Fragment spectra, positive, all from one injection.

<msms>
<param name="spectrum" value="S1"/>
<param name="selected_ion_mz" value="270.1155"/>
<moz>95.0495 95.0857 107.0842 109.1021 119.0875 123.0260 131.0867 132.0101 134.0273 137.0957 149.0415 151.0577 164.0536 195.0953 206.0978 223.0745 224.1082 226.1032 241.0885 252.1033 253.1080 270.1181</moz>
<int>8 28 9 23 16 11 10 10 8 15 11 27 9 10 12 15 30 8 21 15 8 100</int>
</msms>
Tentative composition C13H20NO3S+. (p = 0.60). RT 3.0 min.
Annotated peaks: 270.1181 C13H20NO3S+ precursor; 252.1033 C13H18NO2S+ (H2O lost); 241.0885 C12H17O3S+ (CH3N lost); 224.1082 C12H18NOS+ (CH2O2 lost); 164.0536 C9H10NS+; 151.0577 C9H11S+; 149.0415 C9H9S+; 137.0957 C9H13O+; 134.0273 C4H8NO2S+; 132.0101 C4H6NO2S+; 131.0867 C10H11+; 123.0260 C7H7S+; 119.0875 C6H15S+; 109.1021 C8H13+; 107.0842 C8H11+; 95.0857 C7H11+; 95.0495 C6H7O+

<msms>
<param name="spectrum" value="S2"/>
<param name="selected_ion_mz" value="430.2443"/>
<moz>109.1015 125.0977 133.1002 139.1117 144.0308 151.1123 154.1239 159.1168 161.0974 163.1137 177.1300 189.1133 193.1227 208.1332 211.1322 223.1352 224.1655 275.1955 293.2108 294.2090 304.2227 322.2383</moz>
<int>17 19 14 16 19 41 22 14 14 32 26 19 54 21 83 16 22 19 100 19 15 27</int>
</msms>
By mass alone: 159.1168 C12H15+, 154.1239 C9H16NO+, 109.1015 C8H13+. RT 4.6 min.

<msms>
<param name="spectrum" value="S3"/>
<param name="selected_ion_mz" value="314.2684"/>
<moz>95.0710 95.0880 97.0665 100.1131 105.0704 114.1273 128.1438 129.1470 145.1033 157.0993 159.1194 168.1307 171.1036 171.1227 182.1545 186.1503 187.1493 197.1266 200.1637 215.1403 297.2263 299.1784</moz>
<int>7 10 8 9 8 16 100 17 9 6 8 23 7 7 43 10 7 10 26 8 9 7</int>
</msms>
Tentative composition C18H36NO3+. (p = 0.87). RT 4.4 min.
Annotated peaks: 200.1637 C11H22NO2+; 186.1503 C10H20NO2+; 182.1545 C11H20NO+; 128.1438 C8H18N+; 114.1273 C7H16N+; 105.0704 C8H9+; 100.1131 C6H14N+

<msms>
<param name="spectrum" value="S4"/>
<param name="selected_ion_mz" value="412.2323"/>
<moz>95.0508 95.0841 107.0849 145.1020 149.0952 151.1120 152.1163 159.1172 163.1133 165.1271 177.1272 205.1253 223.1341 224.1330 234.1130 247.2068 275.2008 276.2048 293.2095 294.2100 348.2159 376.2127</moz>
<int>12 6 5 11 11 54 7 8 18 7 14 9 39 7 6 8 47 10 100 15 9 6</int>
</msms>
By mass alone: 159.1172 C12H15+, 145.1020 C11H13+. RT 4.8 min.

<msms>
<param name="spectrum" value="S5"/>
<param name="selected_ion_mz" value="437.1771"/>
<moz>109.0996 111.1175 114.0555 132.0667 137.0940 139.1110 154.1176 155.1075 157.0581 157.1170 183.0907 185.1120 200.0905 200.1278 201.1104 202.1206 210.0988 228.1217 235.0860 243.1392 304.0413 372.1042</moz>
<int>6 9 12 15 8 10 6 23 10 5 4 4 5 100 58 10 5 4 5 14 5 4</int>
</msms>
By mass alone: 114.0555 C5H8NO2+, 111.1175 C8H15+. RT 2.9 min.

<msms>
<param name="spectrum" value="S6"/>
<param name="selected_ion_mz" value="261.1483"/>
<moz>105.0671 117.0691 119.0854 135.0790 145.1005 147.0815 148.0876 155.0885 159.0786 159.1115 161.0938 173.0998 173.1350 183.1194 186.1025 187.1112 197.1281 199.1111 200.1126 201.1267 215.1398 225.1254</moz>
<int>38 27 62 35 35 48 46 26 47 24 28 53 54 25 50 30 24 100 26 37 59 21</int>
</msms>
Ion C16H21O3+, likely [M+H]+ of C16H20O3; structure open. This scan alone may not settle the call. (p = 0.75). RT 4.3 min.
Possible structures (probability): 6% CC(O)C=CC1C=CC(=O)C1=CCCCCCC(=O)O as [M+H-H2O]+; 4% CC=CCC1C=CC(=O)C1=CCC1CCCC(=O)O1 as [M+H]+; 90% other
Annotated peaks: 225.1254 C16H17O+ (2 H2O lost); 201.1267 C14H17O+ (C2H4O2 lost); 199.1111 C14H15O+ (C2H6O2 lost); 187.1112 C13H15O+ (C3H6O2 lost); 147.0815 C10H11O+; 145.1005 C11H13+; 135.0790 C9H11O+; 119.0854 C9H11+; 117.0691 C9H9+

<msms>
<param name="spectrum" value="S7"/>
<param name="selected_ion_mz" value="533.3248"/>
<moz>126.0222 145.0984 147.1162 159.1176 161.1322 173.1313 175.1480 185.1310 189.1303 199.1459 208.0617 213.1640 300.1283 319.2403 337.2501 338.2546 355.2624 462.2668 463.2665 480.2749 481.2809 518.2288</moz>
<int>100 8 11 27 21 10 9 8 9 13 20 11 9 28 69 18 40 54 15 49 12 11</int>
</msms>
Tentatively taurohyocholic acid, CC(CCC(=O)NCCS(=O)(=O)O)C1CCC2C3C(O)C(O)C4CC(O)CCC4(C)C3CCC12C (C26H45NO7S, [M+NH4]+). Class: Steroids and steroid derivatives. (p = 0.68). RT 3.9 min.
Possible structures for C26H45NO7S [M+NH4]+ (probability): 68% taurohyocholic acid, CC(CCC(=O)NCCS(=O)(=O)O)C1CCC2C3C(O)C(O)C4CC(O)CCC4(C)C3CCC12C; 5% CC(CCC(=O)NCCS(=O)(=O)O)C1CCC2C3(O)CCC4CC(O)CCC4(C)C3CC(O)C12C; 27% other
Annotated peaks: 480.2749 C26H42NO5S+ (2 H2O + NH3 lost); 463.2665 C25H39N2O4S+ (CH10O3 lost); 462.2668 C26H40NO4S+ (H9NO3 lost); 300.1283 C14H22NO4S+; 213.1640 C16H21+; 208.0617 C10H10NO4+; 199.1459 C10H19N2O2+; 189.1303 C10H21OS+; 185.1310 C14H17+; 175.1480 C13H19+; 173.1313 C13H17+; 161.1322 C12H17+; 159.1176 C12H15+; 147.1162 C11H15+; 145.0984 C6H13N2O2+; 126.0222 C2H8NO3S+

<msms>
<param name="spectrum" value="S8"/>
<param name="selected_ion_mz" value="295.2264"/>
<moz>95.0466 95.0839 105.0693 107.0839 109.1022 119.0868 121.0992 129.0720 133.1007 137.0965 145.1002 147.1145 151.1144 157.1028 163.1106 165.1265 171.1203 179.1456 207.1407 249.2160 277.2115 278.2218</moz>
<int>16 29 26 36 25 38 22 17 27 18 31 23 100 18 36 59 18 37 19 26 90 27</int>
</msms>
The ion is C18H31O3+. This scan alone may not settle the call. RT 4.4 min.

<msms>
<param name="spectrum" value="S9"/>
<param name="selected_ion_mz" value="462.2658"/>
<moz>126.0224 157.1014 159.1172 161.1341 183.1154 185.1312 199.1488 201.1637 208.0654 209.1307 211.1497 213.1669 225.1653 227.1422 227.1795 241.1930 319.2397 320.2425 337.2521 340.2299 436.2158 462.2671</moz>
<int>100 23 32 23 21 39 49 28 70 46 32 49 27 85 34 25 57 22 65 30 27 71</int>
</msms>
Tentative composition C26H40NO4S+. (p = 0.64). RT 4.2 min.
Annotated peaks: 462.2671 C26H40NO4S+ precursor; 337.2521 C24H33O+; 319.2397 C24H31+; 241.1930 C18H25+; 227.1795 C17H23+; 227.1422 C16H19O+; 213.1669 C13H25S+; 209.1307 C16H17+; 208.0654 C7H14NO4S+; 201.1637 C15H21+; 199.1488 C15H19+; 185.1312 C14H17+; 183.1154 C14H15+; 159.1172 C12H15+; 157.1014 C12H13+; 126.0224 C2H8NO3S+

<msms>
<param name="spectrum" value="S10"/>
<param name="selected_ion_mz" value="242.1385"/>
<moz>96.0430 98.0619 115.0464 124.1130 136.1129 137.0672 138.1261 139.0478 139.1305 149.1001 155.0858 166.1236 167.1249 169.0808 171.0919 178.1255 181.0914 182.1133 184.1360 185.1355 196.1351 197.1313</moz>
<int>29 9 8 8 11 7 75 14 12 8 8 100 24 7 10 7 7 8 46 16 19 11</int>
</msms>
Ion C12H20NO4+, likely [M+H]+ of C12H19NO4; structure open. RT 3.1 min.

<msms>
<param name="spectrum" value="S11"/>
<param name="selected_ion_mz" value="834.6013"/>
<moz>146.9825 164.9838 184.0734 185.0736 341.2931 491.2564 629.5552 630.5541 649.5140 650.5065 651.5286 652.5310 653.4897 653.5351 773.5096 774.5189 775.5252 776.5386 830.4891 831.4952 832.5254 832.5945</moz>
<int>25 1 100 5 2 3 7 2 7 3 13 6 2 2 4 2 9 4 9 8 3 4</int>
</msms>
Tentative composition C48H85NO8P+. Class: Glycerophospholipids. This scan alone may not settle the call. (p = 0.73). RT 6.4 min.
Annotated peaks: 775.5252 C45H76O8P+ (C3H9N lost); 629.5552 C41H73O4+; 184.0734 C5H15NO4P+

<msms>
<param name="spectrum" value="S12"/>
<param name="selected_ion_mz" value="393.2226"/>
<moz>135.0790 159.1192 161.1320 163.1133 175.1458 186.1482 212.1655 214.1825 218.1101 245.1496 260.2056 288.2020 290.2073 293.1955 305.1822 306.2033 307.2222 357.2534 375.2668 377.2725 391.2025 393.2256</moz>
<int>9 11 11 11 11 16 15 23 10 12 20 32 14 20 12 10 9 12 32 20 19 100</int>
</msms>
Precursor loses C3H2O3 to 307.2222. RT 4.5 min.

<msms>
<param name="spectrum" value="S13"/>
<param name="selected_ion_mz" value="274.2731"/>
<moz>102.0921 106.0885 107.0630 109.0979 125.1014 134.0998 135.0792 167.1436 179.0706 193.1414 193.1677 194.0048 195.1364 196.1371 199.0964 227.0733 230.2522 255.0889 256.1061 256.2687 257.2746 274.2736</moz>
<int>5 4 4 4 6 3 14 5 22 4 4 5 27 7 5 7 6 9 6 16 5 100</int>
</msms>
Tentative composition C16H36NO2+. This scan alone may not settle the call. RT 4.8 min.

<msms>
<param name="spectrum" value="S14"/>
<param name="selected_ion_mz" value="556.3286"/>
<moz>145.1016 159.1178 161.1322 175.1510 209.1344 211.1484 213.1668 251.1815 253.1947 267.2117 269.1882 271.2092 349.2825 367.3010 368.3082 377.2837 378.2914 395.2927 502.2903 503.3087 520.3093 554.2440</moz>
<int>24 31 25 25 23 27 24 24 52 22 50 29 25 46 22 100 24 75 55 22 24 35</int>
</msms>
Ion C29H50NO7S+, likely [M+H]+ of C29H49NO7S; structure open. Class: Steroids and steroid derivatives. (p = 0.84). RT 4.5 min.
Possible structures for C29H49NO7S [M+H]+ (probability): 7% CC(=CCCC(C)C1CCC2C3C(O)C(O)C4CC(O)CCC4(C)C3CCC12C)C(=O)NCCS(=O)(=O)O (in silico); 3% CC(CCCC(C)C1CCC2C3C(=O)CC4CC(O)CCC4(C)C3CC(O)C12C)C(=O)NCCS(=O)(=O)O (in silico); 90% other
Annotated peaks: 520.3093 C29H46NO5S+ (2 H2O lost); 395.2927 C27H39O2+; 271.2092 C16H31OS+; 269.1882 C19H25O+; 253.1947 C19H25+; 213.1668 C13H25S+; 211.1484 C16H19+; 175.1510 C10H23S+; 161.1322 C12H17+; 159.1178 C12H15+; 145.1016 C11H13+

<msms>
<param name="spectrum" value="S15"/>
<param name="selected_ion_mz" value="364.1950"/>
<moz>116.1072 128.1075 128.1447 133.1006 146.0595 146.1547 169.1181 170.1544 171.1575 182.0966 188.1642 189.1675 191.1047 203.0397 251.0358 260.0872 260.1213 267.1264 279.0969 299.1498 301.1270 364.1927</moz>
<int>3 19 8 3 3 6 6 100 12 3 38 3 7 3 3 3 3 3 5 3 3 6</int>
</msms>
Ion C16H30NO8+, likely [M+H]+ of C16H29NO8; structure open. (p = 0.86). RT 3.1 min.
Annotated peaks: 364.1927 C16H30NO8+ precursor; 188.1642 C10H22NO2+; 170.1544 C10H20NO+; 146.1547 C8H20NO+; 128.1447 C8H18N+; 128.1075 C7H14NO+

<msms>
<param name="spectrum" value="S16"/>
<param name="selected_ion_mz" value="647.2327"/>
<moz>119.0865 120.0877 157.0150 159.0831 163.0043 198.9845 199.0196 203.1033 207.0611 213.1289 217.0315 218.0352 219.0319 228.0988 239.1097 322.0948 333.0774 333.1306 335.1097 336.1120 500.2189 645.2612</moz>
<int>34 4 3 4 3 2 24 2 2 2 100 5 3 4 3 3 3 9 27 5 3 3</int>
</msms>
Tentative composition C30H40NaO14+. (p = 0.70). RT 3.2 min.
Possible structures for C15H20O7 [2M+Na]+ (probability): 21% CC(C)(OC1OC(C(=O)O)C(O)C(O)C1O)c1ccccc1; 3% Cc1ccc(C(C)OC2OC(C(=O)O)C(O)C(O)C2O)cc1 (in silico); 76% other
Annotated peaks: 217.0315 C6H10NaO7+; 119.0865 C9H11+

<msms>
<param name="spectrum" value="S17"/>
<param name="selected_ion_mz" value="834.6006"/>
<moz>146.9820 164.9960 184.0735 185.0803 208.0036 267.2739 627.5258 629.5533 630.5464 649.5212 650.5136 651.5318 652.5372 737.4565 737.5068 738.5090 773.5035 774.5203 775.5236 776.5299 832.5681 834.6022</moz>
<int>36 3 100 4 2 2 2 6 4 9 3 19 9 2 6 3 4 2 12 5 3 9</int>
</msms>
A weak lead: PC 40:6, C48H84NO8P, [M+H]+. This scan alone may not settle the call. (p = 0.65). RT 6.8 min.
Annotated peaks: 834.6022 C48H85NO8P+ precursor; 775.5236 C45H76O8P+ (C3H9N lost); 737.5068 C42H74O8P+ (C6H11N lost); 630.5464 C40H72NO4+; 629.5533 C41H73O4+; 184.0735 C5H15NO4P+

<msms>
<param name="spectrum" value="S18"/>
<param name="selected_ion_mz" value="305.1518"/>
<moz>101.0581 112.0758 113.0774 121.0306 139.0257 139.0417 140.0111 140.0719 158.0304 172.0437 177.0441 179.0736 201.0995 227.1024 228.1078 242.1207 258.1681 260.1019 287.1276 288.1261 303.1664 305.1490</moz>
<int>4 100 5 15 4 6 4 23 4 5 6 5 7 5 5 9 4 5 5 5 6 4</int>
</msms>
Tentative formulas, best first: C13H25N2O4S+, score 0.55. Top candidate: [M+H]+ of C13H24N2O4S. If C13H25N2O4S+: main product ions: 288.1261 C13H22NO4S+, 258.1681 C13H24NO4+, 242.1207 C12H20NO2S+, 227.1024 C10H15N2O4+, 179.0736 C7H15O3S+, 172.0437 C7H10NO2S+, 140.0719 C7H10NO2+, 139.0417 C4H11O3S+, 121.0306 C4H9O2S+, 112.0758 C6H10NO+. RT 3.3 min.

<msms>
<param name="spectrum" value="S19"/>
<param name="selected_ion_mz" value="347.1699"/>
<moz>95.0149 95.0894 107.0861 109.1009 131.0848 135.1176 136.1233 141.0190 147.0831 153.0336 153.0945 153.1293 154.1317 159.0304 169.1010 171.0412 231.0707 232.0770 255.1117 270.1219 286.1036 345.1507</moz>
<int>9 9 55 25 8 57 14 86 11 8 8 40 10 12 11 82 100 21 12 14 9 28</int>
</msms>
Tentative composition C16H27O8+. This scan alone may not settle the call. Much of the strong signal is not assigned to this ion. RT 3.3 min.

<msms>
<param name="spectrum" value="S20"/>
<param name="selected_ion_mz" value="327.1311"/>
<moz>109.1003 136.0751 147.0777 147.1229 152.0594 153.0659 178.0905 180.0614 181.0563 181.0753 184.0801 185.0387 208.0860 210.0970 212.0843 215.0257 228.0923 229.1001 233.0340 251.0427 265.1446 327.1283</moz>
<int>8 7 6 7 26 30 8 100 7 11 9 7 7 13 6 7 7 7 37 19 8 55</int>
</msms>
Precursor loses C6H10O4 to 181.0753. By mass alone: 147.1229 C5H15N4O+. RT 3.3 min.

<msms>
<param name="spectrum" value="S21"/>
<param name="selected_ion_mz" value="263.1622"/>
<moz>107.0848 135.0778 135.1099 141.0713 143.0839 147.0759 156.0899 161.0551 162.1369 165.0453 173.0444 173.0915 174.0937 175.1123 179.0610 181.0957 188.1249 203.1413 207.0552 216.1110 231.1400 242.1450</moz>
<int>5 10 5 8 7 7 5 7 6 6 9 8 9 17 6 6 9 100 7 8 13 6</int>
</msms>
Ion C16H23O3+, likely [M+H]+ of C16H22O3; structure open. This scan alone may not settle the call. (p = 0.72). RT 5.0 min.
Annotated peaks: 231.1400 C15H19O2+ (CH4O lost); 203.1413 C14H19O+ (C2H4O2 lost); 175.1123 C12H15O+ (C4H8O2 lost); 141.0713 C11H9+; 107.0848 C8H11+

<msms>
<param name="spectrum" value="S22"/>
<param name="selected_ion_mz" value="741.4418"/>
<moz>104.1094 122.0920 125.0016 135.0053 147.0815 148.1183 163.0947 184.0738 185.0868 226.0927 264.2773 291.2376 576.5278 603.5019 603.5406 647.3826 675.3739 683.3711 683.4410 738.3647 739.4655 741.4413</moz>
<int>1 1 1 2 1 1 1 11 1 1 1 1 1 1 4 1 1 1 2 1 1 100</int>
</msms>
Tentative composition C38H66N2O10P+. (p = 0.51). RT 6.4 min.
Annotated peaks: 741.4413 C38H66N2O10P+ precursor; 683.4410 C36H64N2O8P+ (C2H2O2 lost); 683.3711 C34H56N2O10P+ (C4H10 lost); 675.3739 C36H56N2O8P+ (C2H10O2 lost); 226.0927 C7H16NO7+; 184.0738 C5H15NO4P+; 147.0815 C10H11O+

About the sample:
Source given for the study: animalia
Acquired on: maXis
Preparation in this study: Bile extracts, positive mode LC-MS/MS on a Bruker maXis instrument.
Material: bile
Method: positive mode LC-MS/MS, maXis
Project: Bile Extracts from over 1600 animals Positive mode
